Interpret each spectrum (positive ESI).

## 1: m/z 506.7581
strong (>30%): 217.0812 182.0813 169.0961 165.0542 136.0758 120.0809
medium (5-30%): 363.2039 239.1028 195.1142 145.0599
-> Fragments with one fitting formula: 136.0758 C8H10NO+, 120.0809 C8H10N+. Often a marker: 136.0758 (tyrosine immonium), 120.0809 (phenylalanine immonium); isomers are possible. Eluted at 3.7 min.

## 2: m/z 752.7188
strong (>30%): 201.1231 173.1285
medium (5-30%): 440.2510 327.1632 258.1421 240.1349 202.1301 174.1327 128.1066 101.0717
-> Fragments with one fitting formula: 173.1285 C8H17N2O2+, 128.1066 C7H14NO+. Eluted at 4.1 min.

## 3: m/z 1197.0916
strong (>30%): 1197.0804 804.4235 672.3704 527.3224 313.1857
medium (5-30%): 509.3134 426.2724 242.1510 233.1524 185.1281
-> Not annotated. Eluted at 4.3 min.

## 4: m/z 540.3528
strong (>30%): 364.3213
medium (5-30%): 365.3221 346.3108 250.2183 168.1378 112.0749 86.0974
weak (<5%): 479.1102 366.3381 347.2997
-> Precursor loses C6H8O6 to 364.3213. Fragments with one fitting formula: 168.1378 C10H18NO+. Eluted at 6.5 min.

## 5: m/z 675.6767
strong (>30%): 338.3421 [C22H44NO+]
medium (5-30%): 641.4771 361.2338 339.3452 322.3186 321.3140 [C22H41O+] 303.3076 135.1168 [C10H15+] 121.1007 [C9H13+] 111.1179
-> Tentatively the lipid FA 22:1 amide (C22H43NO, [2M+H]+). Another ion of the same compound would help confirm this. Eluted at 9.7 min.

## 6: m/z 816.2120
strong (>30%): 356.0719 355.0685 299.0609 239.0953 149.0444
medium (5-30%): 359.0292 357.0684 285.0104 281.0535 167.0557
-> Fragments with one fitting formula: 149.0444 C5H9O5+. Eluted at 10.9 min.

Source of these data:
Species: Homo sapiens
MS platform: maXis
Method: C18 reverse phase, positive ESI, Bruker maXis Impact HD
Extract: ethanol-water (9:1)
Clinical group: depression
Material: blood plasma
Project: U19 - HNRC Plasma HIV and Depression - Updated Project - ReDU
